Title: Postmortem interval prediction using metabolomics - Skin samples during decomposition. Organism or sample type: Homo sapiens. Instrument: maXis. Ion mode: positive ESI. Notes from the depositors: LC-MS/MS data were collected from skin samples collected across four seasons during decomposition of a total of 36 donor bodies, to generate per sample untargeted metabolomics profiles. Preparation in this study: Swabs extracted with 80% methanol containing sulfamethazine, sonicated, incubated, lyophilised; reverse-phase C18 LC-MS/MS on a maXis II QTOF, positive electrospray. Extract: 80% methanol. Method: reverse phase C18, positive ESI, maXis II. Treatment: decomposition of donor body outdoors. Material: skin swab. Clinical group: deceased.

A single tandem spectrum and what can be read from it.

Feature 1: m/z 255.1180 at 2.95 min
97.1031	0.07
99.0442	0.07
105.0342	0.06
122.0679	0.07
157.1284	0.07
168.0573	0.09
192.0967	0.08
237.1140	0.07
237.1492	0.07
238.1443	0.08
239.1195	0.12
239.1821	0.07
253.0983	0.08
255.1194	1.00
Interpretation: Tentative composition C11H20NaO5+. This ion alone may not settle the call.
